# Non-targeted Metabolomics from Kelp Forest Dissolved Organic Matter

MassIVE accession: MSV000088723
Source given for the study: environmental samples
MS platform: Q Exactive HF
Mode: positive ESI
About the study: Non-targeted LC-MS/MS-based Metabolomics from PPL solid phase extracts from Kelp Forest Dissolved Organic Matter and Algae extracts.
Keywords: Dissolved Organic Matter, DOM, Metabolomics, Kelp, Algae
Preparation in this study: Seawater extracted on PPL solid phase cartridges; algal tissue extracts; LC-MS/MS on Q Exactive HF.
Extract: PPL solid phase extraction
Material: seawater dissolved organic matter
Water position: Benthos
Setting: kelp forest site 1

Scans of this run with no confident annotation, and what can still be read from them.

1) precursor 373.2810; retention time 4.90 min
373.282(1.00) = C18H37N4O4+ (precursor)
355.271(0.09) = C18H35N4O3+
299.129(0.05)
299.092(0.05)
281.155(0.05)
281.116(0.05)
267.139(0.07)
267.101(0.07)
253.121(0.06)
239.106(0.07)
225.128(0.07)
225.091(0.06)
224.176(0.12) = C12H22N3O+
223.111(0.06)
218.012(0.10)
211.113(0.06)
203.071(0.06) = C12H11O3+
201.091(0.07) = C13H13O2+
195.118(0.07) = C15H15+
181.102(0.06) = C14H13+
177.091(0.05) = C11H13O2+
175.075(0.06) = C11H11O2+
173.096(0.07) = C12H13O+
163.076(0.06) = C10H11O2+
161.096(0.06) = C11H13O+
159.080(0.06) = C11H11O+
157.101(0.06) = C12H13+
151.075(0.06) = C9H11O2+
150.128(0.06) = C10H16N+
145.101(0.05) = C11H13+
128.082(0.10) = C5H10N3O+
121.065(0.05) = C8H9O+
119.086(0.08) = C9H11+
98.072(0.06) = C4H8N3+
95.049(0.06) = C6H7O+
74.097(0.21) = C4H12N+
-> Ion C18H37N4O4+, likely [M+H]+ of C18H36N4O4; structure open. This scan alone may not settle the call. Confidence 0.73.

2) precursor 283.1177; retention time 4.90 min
268.978(0.09)
251.091(0.18) = C13H15O5+
237.112(0.67) = C13H17O4+
233.117(0.11)
223.094(0.28)
209.117(0.10) = C12H17O3+
209.079(0.10)
205.119(0.16)
205.086(1.00) = C12H13O3+
195.101(0.09)
191.107(0.19) = C12H15O2+
191.070(0.28) = C11H11O3+
187.075(0.09) = C12H11O2+
181.086(0.11) = C10H13O3+
177.091(0.95) = C11H13O2+
177.055(0.11) = C10H9O3+
163.075(0.35) = C10H11O2+
161.097(0.17) = C11H13O+
159.080(0.20) = C11H11O+
149.096(0.34) = C10H13O+
149.060(0.18) = C9H9O2+
145.101(0.10) = C11H13+
145.065(0.11) = C10H9O+
137.060(0.13) = C8H9O2+
135.081(0.20) = C9H11O+
133.101(0.23) = C10H13+
131.086(0.16) = C10H11+
125.060(0.19) = C7H9O2+
121.102(0.11) = C9H13+
121.065(0.17) = C8H9O+
119.086(0.12) = C9H11+
109.065(0.11) = C7H9O+
107.086(0.16) = C8H11+
105.070(0.10) = C8H9+
93.070(0.09) = C7H9+
83.050(0.21) = C5H7O+
-> Ion C14H19O6+, likely [M+H]+ of C14H18O6; structure open. Confidence 0.86.

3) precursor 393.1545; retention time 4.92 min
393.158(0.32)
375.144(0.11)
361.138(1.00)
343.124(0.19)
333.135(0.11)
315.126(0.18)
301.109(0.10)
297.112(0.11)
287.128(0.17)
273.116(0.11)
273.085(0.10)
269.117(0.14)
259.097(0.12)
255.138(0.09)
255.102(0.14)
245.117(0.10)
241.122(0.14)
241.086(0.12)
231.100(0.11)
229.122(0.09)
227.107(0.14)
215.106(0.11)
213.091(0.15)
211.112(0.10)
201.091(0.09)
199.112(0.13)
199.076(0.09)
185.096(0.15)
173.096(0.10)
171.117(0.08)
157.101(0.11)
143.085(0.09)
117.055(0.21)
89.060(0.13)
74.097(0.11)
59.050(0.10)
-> Ion formula probably C20H25O8+.

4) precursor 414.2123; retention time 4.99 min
379.135(0.02)
365.121(0.03)
354.239(0.03)
347.111(0.03)
319.117(0.06)
301.142(0.03)
301.106(0.04)
291.124(0.04)
287.090(0.03)
277.108(0.03)
273.112(0.04)
259.096(0.04)
255.136(0.03)
235.098(0.02)
231.101(0.04)
229.122(0.03)
227.068(0.02)
220.799(0.04)
219.102(0.02)
215.107(0.03)
213.091(0.02)
203.106(0.04)
187.111(0.03)
185.096(0.03)
175.075(0.03)
173.096(0.03)
161.059(0.02)
135.081(0.02)
115.075(0.03)
109.065(0.02)
107.086(0.03)
103.076(0.03)
89.060(0.04)
74.097(1.00) = C4H12N+
59.050(0.13) = C3H7O+
57.071(0.09) = C4H9+
-> Ion C20H32NO8+, likely [M+H]+ of C20H31NO8; structure open. Confidence 0.75.

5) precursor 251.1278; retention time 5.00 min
251.130(0.43) = C14H19O4+ (precursor)
233.117(0.31) = C14H17O3+
219.101(0.53) = C13H15O3+
219.064(0.20)
209.045(0.18)
205.122(0.45) = C13H17O2+
205.086(0.24) = C12H13O3+
191.106(1.00) = C12H15O2+
191.070(0.83) = C11H11O3+
191.034(0.48)
177.091(0.54) = C11H13O2+
177.055(0.26) = C10H9O3+
175.075(0.18) = C11H11O2+
173.096(0.55) = C12H13O+
173.060(0.31) = C11H9O2+
163.111(0.41)
163.076(0.71) = C10H11O2+
159.117(0.25) = C12H15+
159.081(0.33) = C11H11O+
149.096(0.46) = C10H13O+
149.060(0.38) = C9H9O2+
147.080(0.32) = C10H11O+
145.101(0.56) = C11H13+
145.065(0.31) = C10H9O+
135.080(0.41) = C9H11O+
131.086(0.35) = C10H11+
121.102(0.20) = C9H13+
121.065(0.31) = C8H9O+
119.086(0.39) = C9H11+
117.070(0.29) = C9H9+
109.065(0.19) = C7H9O+
107.086(0.31) = C8H11+
105.070(0.34) = C8H9+
93.070(0.20) = C7H9+
91.055(0.18) = C7H7+
55.019(0.22) = C3H3O+
-> Ion C14H19O4+, likely [M+H]+ of C14H18O4; structure open. Confidence 0.83.

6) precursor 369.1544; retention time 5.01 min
337.138(0.50)
309.146(0.57)
305.109(0.43)
291.123(0.29) = C16H19O5+
277.116(1.00)
273.112(0.26) = C16H17O4+
259.096(0.30)
249.120(0.19)
245.116(0.29)
245.083(0.19)
235.096(0.17) = C13H15O4+
231.101(0.43) = C14H15O3+
227.106(0.23)
217.123(0.20) = C14H17O2+
217.086(0.21) = C13H13O3+
213.091(0.20)
208.097(0.37)
205.086(0.20) = C12H13O3+
203.107(0.33) = C13H15O2+
203.070(0.29) = C12H11O3+
201.091(0.18) = C13H13O2+
189.090(0.33)
187.075(0.21) = C12H11O2+
185.096(0.20) = C13H13O+
177.091(0.22) = C11H13O2+
175.075(0.21) = C11H11O2+
173.096(0.21) = C12H13O+
163.075(0.19) = C10H11O2+
159.081(0.24) = C11H11O+
147.080(0.18) = C10H11O+
145.101(0.18) = C11H13+
137.060(0.18) = C8H9O2+
109.065(0.20) = C7H9O+
107.086(0.18) = C8H11+
83.050(0.23) = C5H7O+
74.097(0.32)
-> Ion C18H25O8+, likely [M+H]+ of C18H24O8; structure open. Confidence 0.82.

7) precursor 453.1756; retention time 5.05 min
453.175(1.00) = C22H29O10+ (precursor)
375.148(0.13)
329.138(0.12) = C19H21O5+
315.123(0.08) = C18H19O5+
297.112(0.11)
283.097(0.12)
273.112(0.08) = C16H17O4+
269.117(0.09) = C17H17O3+
255.102(0.12) = C16H15O3+
243.102(0.11) = C15H15O3+
241.124(0.11) = C16H17O2+
241.086(0.08) = C15H13O3+
239.108(0.09)
227.108(0.16) = C15H15O2+
223.112(0.09) = C16H15O+
215.107(0.11) = C14H15O2+
213.092(0.12) = C14H13O2+
211.112(0.10) = C15H15O+
209.097(0.10) = C15H13O+
203.071(0.09) = C12H11O3+
201.091(0.12) = C13H13O2+
199.112(0.10) = C14H15O+
197.096(0.13) = C14H13O+
189.091(0.09) = C12H13O2+
187.076(0.08) = C12H11O2+
185.096(0.09) = C13H13O+
179.071(0.09) = C10H11O3+
173.096(0.09) = C12H13O+
159.081(0.09) = C11H11O+
157.101(0.10) = C12H13+
137.060(0.11) = C8H9O2+
123.081(0.09) = C8H11O+
109.065(0.10) = C7H9O+
95.050(0.10) = C6H7O+
75.100(0.10)
74.097(0.39)
-> Ion formula probably C22H29O10+. Confidence 0.55.

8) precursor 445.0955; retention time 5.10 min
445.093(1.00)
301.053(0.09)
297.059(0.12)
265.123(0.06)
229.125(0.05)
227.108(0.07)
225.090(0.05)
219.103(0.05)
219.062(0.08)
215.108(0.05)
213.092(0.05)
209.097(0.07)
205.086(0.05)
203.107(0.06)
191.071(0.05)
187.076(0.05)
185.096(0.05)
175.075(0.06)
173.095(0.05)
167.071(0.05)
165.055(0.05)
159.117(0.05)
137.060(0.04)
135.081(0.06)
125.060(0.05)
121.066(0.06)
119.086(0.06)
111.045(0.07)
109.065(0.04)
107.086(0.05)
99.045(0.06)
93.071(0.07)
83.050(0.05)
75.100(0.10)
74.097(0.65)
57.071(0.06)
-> By mass alone: 167.071 C9H11O3+, 159.117 C12H15+, 137.060 C8H9O2+, 135.081 C9H11O+, 125.060 C7H9O2+, 119.086 C9H11+, 111.045 C6H7O2+, 109.065 C7H9O+, 107.086 C8H11+, 99.045 C5H7O2+, 83.050 C5H7O+. Formula: undetermined. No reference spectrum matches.

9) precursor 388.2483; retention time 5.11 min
352.167(0.08)
307.118(0.02)
293.139(0.03)
293.105(0.03)
275.093(0.02)
265.107(0.02)
261.112(0.03)
261.078(0.03)
247.096(0.03)
236.194(0.03)
236.165(1.00) = C14H22NO2+
233.081(0.03)
219.100(0.02)
204.139(0.05) = C13H18NO+
201.091(0.02)
187.112(0.03)
177.091(0.03)
176.143(0.05) = C12H18N+
173.097(0.03)
165.092(0.02)
162.129(0.03)
161.096(0.02)
159.117(0.03)
159.080(0.02)
157.101(0.02)
150.128(0.02)
149.060(0.02)
145.101(0.04) = C11H13+
133.102(0.03)
119.086(0.03)
112.113(0.04)
105.070(0.03)
93.070(0.03)
83.050(0.03)
74.097(0.75) = C4H12N+
57.071(0.08) = C4H9+
-> Ion formula probably C23H34NO4+. Confidence 0.85.
Structure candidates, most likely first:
  Nestoron, C=C1CC2C3CCC4=CC(=O)CCC4C3CCC2(C)C1(OC(C)=O)C(C)=O as [M+NH4]+, p=0.24
  Chejuenolide A, CC(=O)NC1C=C(C)C=CC(O)CC=C(C)C=CC(O)CC=C(C)C(=O)C1C as [M+H]+, p=0.03
  none of these, p=0.73

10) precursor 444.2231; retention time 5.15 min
377.123(0.03)
349.130(0.03)
331.117(0.03)
317.138(0.02)
317.101(0.03)
290.211(0.03)
289.108(0.03)
271.094(0.02)
264.196(0.18) = C16H26NO2+
243.102(0.02)
232.170(0.06) = C15H22NO+
231.102(0.02)
195.102(0.09) = C11H15O3+
191.071(0.02)
163.076(0.04)
153.054(0.03)
137.096(0.04)
135.081(0.06) = C9H11O+
126.127(0.03)
119.086(0.03)
110.097(0.07)
109.065(0.02)
107.086(0.02)
97.065(0.02)
95.050(0.03)
81.070(0.02)
74.097(1.00)
69.034(0.03)
57.071(0.07) = C4H9+
-> Ion formula probably C21H34NO9+. Confidence 0.56.

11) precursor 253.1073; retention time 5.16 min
253.108(0.21) = C13H17O5+ (precursor)
225.111(0.49)
221.078(0.33)
207.100(0.24)
193.123(0.18)
193.085(1.00)
193.051(0.22) = C10H9O4+
179.107(0.24) = C11H15O2+
179.070(0.82) = C10H11O3+
175.112(0.20) = C12H15O+
175.075(0.51) = C11H11O2+
165.091(0.49) = C10H13O2+
165.055(0.17) = C9H9O3+
161.096(0.21) = C11H13O+
161.059(0.34)
151.075(0.62) = C9H11O2+
149.096(0.24) = C10H13O+
147.117(0.17) = C11H15+
147.081(0.53) = C10H11O+
137.096(0.16) = C9H13O+
137.060(0.18) = C8H9O2+
135.081(0.23) = C9H11O+
133.101(0.23) = C10H13+
133.065(0.49) = C9H9O+
123.081(0.24) = C8H11O+
121.102(0.17) = C9H13+
121.065(0.20) = C8H9O+
119.086(0.53) = C9H11+
109.065(0.19) = C7H9O+
107.086(0.25) = C8H11+
105.070(0.51) = C8H9+
95.086(0.13) = C7H11+
93.070(0.24) = C7H9+
91.055(0.18) = C7H7+
81.070(0.12) = C6H9+
55.019(0.11) = C3H3O+
-> Composition C13H17O5+; not identified further. Confidence 1.00.

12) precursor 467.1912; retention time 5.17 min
467.189(0.29) = C23H31O10+ (precursor)
343.118(0.13)
311.129(0.12)
301.108(0.13) = C17H17O5+
297.113(0.14)
285.112(0.13) = C17H17O4+
283.134(0.12) = C18H19O3+
271.096(0.11)
269.118(0.13) = C17H17O3+
269.084(0.14)
267.101(0.12)
265.122(0.12)
257.118(0.12) = C16H17O3+
257.083(0.13)
255.102(0.19) = C16H15O3+
241.087(0.16) = C15H13O3+
239.109(0.13)
229.086(0.12) = C14H13O3+
227.107(0.15) = C15H15O2+
225.093(0.13)
217.879(0.17)
217.854(0.13)
213.127(0.12) = C15H17O+
211.112(0.12) = C15H15O+
173.097(0.16) = C12H13O+
151.075(0.13) = C9H11O2+
133.086(0.42) = C6H13O3+
109.065(0.15) = C7H9O+
99.045(0.12) = C5H7O2+
95.050(0.16) = C6H7O+
89.060(1.00) = C4H9O2+
87.045(0.17) = C4H7O2+
83.050(0.15) = C5H7O+
80.055(0.17)
74.097(0.67)
73.029(0.14) = C3H5O2+
-> Ion formula probably C23H31O10+. Confidence 0.81.

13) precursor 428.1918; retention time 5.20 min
393.153(0.04)
361.126(0.03)
333.171(0.02)
333.131(0.04)
329.138(0.03)
319.116(0.03)
315.122(0.05)
305.140(0.03)
301.107(0.03)
287.127(0.05)
273.112(0.04)
269.118(0.03)
245.116(0.03)
241.122(0.02)
231.101(0.02)
229.084(0.02)
227.106(0.03)
217.086(0.03)
215.106(0.03)
213.091(0.03)
201.091(0.03)
199.075(0.03)
185.097(0.03)
179.070(0.03)
173.096(0.03)
161.081(0.02)
159.081(0.03)
153.054(0.03)
119.086(0.02)
117.055(0.19) = C5H9O3+
109.065(0.03)
101.060(0.12) = C5H9O2+
95.050(0.02)
74.097(1.00) = C4H12N+
59.050(0.07) = C3H7O+
57.071(0.09) = C4H9+
-> Ion formula probably C20H30NO9+. Confidence 0.53.

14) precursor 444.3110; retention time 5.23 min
444.311(1.00) = C27H42NO4+ (precursor)
363.146(0.01)
349.128(0.01)
335.110(0.01)
317.102(0.01)
303.122(0.01)
302.211(0.01)
291.123(0.01)
290.213(0.02) = C18H28NO2+
289.107(0.01)
264.196(0.15) = C16H26NO2+
261.111(0.01)
243.102(0.01)
232.170(0.05) = C15H22NO+
218.166(0.02)
201.092(0.01)
195.102(0.05) = C11H15O3+
189.091(0.01)
173.096(0.01)
165.092(0.01)
163.075(0.03) = C10H11O2+
137.096(0.03) = C9H13O+
135.081(0.04) = C9H11O+
126.128(0.03) = C8H16N+
123.081(0.01)
121.065(0.01)
111.074(0.01)
110.097(0.04) = C7H12N+
109.065(0.01)
105.070(0.01)
95.086(0.01)
95.050(0.01)
93.070(0.01) = C7H9+
74.097(0.35) = C4H12N+
69.034(0.02) = C4H5O+
57.071(0.04) = C4H9+
-> Ion formula probably C27H42NO4+. Confidence 0.84.

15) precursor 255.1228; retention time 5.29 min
227.107(0.12)
227.070(0.10)
223.095(0.30)
205.087(0.14) = C12H13O3+
195.101(1.00)
195.064(0.19)
191.070(0.18) = C11H11O3+
181.102(0.11)
181.086(0.36) = C10H13O3+
181.050(0.12) = C9H9O4+
177.091(0.36) = C11H13O2+
167.106(0.14) = C10H15O2+
167.086(0.10)
167.070(0.18) = C9H11O3+
163.075(0.47) = C10H11O2+
163.039(0.12)
159.081(0.10) = C11H11O+
155.085(0.09) = C12H11+
153.091(0.10) = C9H13O2+
153.055(0.16) = C8H9O3+
149.096(0.24) = C10H13O+
149.060(0.25) = C9H9O2+
139.075(0.28) = C8H11O2+
135.081(0.73) = C9H11O+
135.044(0.13) = C8H7O2+
131.086(0.11) = C10H11+
125.096(0.10) = C8H13O+
123.081(0.10) = C8H11O+
121.101(0.13) = C9H13+
121.065(0.23) = C8H9O+
109.065(0.13) = C7H9O+
107.086(0.33) = C8H11+
105.070(0.10) = C8H9+
97.065(0.11) = C6H9O+
95.086(0.09) = C7H11+
93.070(0.15) = C7H9+
-> Ion C13H19O5+, likely [M+H]+ of C13H18O5; structure open. Confidence 0.85.

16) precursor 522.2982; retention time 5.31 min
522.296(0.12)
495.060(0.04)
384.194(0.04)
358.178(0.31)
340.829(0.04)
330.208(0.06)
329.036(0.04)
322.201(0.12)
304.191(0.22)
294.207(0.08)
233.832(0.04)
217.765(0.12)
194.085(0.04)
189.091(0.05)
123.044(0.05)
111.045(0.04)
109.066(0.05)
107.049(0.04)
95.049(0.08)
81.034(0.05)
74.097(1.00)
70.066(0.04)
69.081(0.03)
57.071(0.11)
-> By mass alone: 95.049 C6H7O+, 74.097 C4H12N+. Formula candidates: C28H45NO6P+ (70% of fragment height). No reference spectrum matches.
